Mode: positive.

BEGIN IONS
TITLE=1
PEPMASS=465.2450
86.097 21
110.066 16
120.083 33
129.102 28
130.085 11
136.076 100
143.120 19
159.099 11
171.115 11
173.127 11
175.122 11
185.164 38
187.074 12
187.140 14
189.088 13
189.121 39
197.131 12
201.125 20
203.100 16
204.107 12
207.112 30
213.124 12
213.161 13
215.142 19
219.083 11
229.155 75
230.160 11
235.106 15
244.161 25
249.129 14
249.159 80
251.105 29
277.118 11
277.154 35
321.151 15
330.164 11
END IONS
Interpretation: Small ions: 136.076 C8H10NO+, 86.097 C5H12N+. Often a marker: 136.076 (tyrosine immonium), 86.097 (leucine or isoleucine immonium); isomers are possible. Retention time: 203 s.

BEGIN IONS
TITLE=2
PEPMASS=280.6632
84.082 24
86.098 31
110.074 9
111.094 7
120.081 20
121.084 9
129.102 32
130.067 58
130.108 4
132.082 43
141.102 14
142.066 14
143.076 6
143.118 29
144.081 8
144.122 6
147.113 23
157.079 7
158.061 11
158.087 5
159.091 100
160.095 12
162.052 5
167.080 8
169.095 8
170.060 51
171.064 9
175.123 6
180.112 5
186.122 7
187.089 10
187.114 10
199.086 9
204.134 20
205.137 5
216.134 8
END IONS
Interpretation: No annotation. Retention time: 203 s.

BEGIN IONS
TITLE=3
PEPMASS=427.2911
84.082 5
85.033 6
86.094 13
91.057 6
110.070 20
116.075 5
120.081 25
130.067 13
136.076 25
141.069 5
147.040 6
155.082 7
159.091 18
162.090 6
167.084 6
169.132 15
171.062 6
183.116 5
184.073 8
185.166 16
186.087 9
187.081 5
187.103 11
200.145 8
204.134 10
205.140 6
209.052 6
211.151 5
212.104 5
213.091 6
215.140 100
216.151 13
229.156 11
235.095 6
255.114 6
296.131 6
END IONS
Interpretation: Small ions: 159.091 C10H11N2+. Often a marker: 159.091 (tryptophan immonium); isomers are possible. Retention time: 205 s.

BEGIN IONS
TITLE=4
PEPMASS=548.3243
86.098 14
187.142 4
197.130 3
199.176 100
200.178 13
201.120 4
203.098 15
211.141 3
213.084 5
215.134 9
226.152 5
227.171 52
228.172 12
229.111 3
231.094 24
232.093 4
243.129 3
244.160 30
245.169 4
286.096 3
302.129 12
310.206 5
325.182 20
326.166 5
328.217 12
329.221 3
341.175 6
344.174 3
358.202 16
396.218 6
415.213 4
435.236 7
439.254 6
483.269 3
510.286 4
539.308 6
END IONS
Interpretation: Ion formula probably C27H50NO8S+. The call may need more than this one scan. Retention time: 206 s.

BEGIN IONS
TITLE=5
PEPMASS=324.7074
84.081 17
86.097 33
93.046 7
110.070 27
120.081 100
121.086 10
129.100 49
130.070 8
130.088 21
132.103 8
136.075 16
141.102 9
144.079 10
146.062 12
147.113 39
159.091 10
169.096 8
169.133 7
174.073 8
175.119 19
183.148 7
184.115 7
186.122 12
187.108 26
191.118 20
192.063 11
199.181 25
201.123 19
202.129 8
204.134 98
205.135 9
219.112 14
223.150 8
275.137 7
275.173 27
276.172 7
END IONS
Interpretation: Small ions: 86.097 C5H12N+, 84.081 C5H10N+. Often a marker: 86.097 (leucine or isoleucine immonium), 84.081 (lysine or pipecolate immonium); isomers are possible. Retention time: 207 s.

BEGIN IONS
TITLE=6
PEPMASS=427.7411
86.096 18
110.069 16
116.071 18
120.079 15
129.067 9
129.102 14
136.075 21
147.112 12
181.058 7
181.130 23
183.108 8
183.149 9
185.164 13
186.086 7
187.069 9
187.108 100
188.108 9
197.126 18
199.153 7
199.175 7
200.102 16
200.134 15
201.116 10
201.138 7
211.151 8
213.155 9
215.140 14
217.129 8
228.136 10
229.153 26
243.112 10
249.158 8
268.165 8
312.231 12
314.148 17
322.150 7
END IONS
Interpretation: Small ions: 147.112 C6H15N2O2+, 116.071 C5H10NO2+, 86.096 C5H12N+. Often a marker: 86.096 (leucine or isoleucine immonium); isomers are possible. Retention time: 207 s.

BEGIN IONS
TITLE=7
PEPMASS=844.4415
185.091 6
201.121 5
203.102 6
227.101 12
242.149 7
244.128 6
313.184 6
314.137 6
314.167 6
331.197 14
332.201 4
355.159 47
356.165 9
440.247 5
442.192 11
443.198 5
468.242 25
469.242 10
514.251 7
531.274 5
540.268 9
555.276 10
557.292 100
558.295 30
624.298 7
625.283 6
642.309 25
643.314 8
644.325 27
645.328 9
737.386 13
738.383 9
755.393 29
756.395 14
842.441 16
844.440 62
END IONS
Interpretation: Ion formula probably C36H62N9O14+. Confidence 0.69. Retention time: 209 s.
Peak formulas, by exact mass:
  185.091: C8H13N2O3+
  203.102: C8H15N2O4+
  227.101: C10H15N2O4+
  738.383: C30H56N7O14+
  755.393: C33H55N8O12+ (loss of C3H7NO2)
  844.440: precursor

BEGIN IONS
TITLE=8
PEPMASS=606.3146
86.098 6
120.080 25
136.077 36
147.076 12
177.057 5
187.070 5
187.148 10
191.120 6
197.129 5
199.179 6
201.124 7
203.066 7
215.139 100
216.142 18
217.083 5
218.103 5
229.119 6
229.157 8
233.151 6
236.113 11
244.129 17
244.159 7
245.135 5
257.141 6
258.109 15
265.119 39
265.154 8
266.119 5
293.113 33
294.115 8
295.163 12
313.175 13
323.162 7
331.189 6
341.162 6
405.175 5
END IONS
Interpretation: C29H44N5O9+; most likely C29H43N5O9 as [M+H]+. No structure assigned. A better scan would help confirm this. Confidence 0.84. Retention time: 210 s.
Peak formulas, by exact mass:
  136.077: C8H10NO+
  147.076: C5H11N2O3+
  187.070: C7H11N2O4+
  187.148: C14H19+
  197.129: C10H17N2O2+
  199.179: C11H23N2O+
  201.124: C9H17N2O3+
  203.066: C7H11N2O5+
  215.139: C10H19N2O3+
  229.119: C10H17N2O4+
  229.157: C16H21O+
  233.151: C10H21N2O4+
  244.129: C10H18N3O4+
  265.119: C13H17N2O4+
  265.154: C14H21N2O3+
  293.113: C14H17N2O5+
  313.175: C15H25N2O5+
  341.162: C18H21N4O3+
  405.175: C19H25N4O6+
Ranked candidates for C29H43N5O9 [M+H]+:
  CC(C)C(NC(=O)C1CCCN1C(=O)C(NC(=O)C(CCC(=O)O)NC(=O)C(N)Cc1ccc(O)cc1)C(C)C)C(=O)O (in silico) (14%)
  something else (86%)

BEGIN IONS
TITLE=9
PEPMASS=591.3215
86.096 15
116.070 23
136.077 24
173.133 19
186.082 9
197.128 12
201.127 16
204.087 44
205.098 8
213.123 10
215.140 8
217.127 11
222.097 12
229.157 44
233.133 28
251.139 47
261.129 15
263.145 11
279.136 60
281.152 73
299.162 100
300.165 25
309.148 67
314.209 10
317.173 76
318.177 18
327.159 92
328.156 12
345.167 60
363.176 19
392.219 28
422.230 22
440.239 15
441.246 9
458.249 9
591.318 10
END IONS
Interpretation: C26H47N4O11+; most likely C26H46N4O11 as [M+H]+. No structure assigned. Confidence 0.73. Retention time: 211 s.
Peak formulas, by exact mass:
  86.096: C5H12N+
  116.070: C5H10NO2+
  136.077: C8H10NO+
  173.133: C13H17+
  197.128: C10H17N2O2+
  201.127: C14H17O+
  204.087: C8H14NO5+
  205.098: C11H13N2O2+
  213.123: C10H17N2O3+
  215.140: C10H19N2O3+
  222.097: C8H16NO6+
  229.157: C16H21O+
  233.133: C18H17+
  251.139: C13H19N2O3+
  281.152: C19H21O2+
  309.148: C20H21O3+
  345.167: C15H25N2O7+
  363.176: C15H27N2O8+
  392.219: C22H32O6+•
  422.230: C23H34O7+•
  440.239: C21H34N3O7+
  458.249: C21H36N3O8+
  591.318: precursor

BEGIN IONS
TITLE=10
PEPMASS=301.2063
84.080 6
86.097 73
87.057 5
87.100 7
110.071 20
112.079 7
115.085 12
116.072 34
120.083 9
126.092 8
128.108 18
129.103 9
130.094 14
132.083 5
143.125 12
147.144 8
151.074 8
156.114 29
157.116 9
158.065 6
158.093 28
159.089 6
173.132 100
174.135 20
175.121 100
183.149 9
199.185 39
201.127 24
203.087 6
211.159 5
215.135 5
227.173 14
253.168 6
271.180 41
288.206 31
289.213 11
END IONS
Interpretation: Small ions: 129.103 C6H13N2O+, 128.108 C7H14NO+, 126.092 C7H12NO+, 115.085 C5H11N2O+, 86.097 C5H12N+, 84.080 C5H10N+. Often a marker: 86.097 (leucine or isoleucine immonium); isomers are possible. Retention time: 214 s.

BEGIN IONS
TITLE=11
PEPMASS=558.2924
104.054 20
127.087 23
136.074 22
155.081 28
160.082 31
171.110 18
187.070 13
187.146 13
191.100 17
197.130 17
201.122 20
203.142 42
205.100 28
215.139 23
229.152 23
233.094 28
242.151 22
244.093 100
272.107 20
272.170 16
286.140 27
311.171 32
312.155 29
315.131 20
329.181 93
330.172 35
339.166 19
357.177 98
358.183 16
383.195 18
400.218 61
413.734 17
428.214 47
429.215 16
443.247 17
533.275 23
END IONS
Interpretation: Ion formula probably C28H40N5O7+. The call may need more than this one scan. Confidence 0.56. Retention time: 216 s.
Peak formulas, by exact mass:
  127.087: C6H11N2O+
  136.074: C6H8N4+•
  155.081: C7H11N2O2+
  187.070: C7H11N2O4+
  187.146: C14H19+
  203.142: C14H19O+
  205.100: C16H13+
  215.139: C10H19N2O3+
  244.093: C9H14N3O5+
  272.107: C19H14NO+
  272.170: C11H22N5O3+
  286.140: C12H20N3O5+
  311.171: C14H23N4O4+
  312.155: C14H22N3O5+
  329.181: C14H25N4O5+
  339.166: C15H23N4O5+
  357.177: C15H25N4O6+
  383.195: C22H27N2O4+
  400.218: C17H30N5O6+
  443.247: C20H35N4O7+

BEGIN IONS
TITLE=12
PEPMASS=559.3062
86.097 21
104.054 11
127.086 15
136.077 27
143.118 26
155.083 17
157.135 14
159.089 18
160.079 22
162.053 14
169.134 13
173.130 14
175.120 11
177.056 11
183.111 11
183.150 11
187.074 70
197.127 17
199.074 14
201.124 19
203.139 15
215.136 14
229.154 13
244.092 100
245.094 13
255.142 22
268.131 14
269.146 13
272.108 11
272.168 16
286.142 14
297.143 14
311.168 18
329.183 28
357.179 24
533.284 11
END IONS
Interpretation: Small ions: 169.134 C9H17N2O+, 86.097 C5H12N+. Often a marker: 86.097 (leucine or isoleucine immonium); isomers are possible. Retention time: 217 s.

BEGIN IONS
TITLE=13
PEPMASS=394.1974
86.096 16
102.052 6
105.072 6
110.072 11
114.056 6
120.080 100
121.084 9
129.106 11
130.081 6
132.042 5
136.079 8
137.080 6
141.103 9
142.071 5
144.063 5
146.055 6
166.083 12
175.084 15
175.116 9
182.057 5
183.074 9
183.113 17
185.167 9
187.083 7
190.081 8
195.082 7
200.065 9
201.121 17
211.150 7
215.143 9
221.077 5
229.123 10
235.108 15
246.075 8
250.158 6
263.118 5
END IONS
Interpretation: Tentatively Asp-Leu-Phe, CC(C)CC(NC(=O)C(N)CC(=O)O)C(=O)NC(Cc1ccccc1)C(=O)O or a related isomer (C19H27N3O6, [M+H]+). Confidence 0.51. Retention time: 217 s.
Peak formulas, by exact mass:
  86.096: C5H12N+
  137.080: C5H13O4+
  141.103: C7H13N2O+
  146.055: C4H8N3O3+
  166.083: C4H12N3O4+
  183.113: C9H15N2O2+
  190.081: C6H12N3O4+
  200.065: C7H10N3O4+
  215.143: C15H19O+
  221.077: C7H13N2O6+
  229.123: C15H17O2+
  235.108: C12H15N2O3+
  246.075: C13H12NO4+
  250.158: C18H20N+
  263.118: C17H15N2O+

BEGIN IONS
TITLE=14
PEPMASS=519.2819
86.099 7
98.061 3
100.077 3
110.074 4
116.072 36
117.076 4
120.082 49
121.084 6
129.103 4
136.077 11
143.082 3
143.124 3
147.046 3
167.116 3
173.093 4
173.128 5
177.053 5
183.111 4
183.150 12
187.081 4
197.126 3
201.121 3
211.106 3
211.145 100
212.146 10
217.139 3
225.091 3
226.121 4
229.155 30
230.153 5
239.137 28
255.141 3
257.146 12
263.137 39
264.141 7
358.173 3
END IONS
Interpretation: C26H39N4O7+; most likely C26H38N4O7 as [M+H]+. No structure assigned. Class: Carboxylic acids and derivatives. Confidence 0.88. Retention time: 220 s.
Peak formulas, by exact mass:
  129.103: C6H13N2O+
  173.128: C8H17N2O2+
  177.053: C10H9O3+
  183.111: C9H15N2O2+
  183.150: C10H19N2O+
  187.081: C6H11N4O3+
  211.145: C11H19N2O2+
  229.155: C11H21N2O3+
  230.153: C15H20NO+
  239.137: C12H19N2O3+
  257.146: C7H21N4O6+
  263.137: C14H19N2O3+

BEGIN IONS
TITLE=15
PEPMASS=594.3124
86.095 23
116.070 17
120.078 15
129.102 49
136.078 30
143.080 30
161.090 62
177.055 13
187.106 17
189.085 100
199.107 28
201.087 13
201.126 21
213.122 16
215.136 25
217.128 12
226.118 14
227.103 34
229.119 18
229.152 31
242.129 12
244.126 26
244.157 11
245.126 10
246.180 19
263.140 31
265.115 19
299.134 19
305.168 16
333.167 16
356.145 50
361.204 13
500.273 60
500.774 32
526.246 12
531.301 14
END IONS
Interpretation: Small ions: 116.070 C5H10NO2+, 86.095 C5H12N+. Often a marker: 86.095 (leucine or isoleucine immonium); isomers are possible. Retention time: 220 s.

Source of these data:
Organism or sample type: Mus musculus
Acquired on: maXis
Run details: extract: methanol-water (7:3); treatment: gavage of Taurocholic acid; health: healthy; material: caecum; background: antibiotic treated (ampicillin, vancomycin, neomycin, metronidazole); method: C18 reverse phase, ESI positive, maXis Impact HD
Dataset: Antibiotic Mice All Tissue
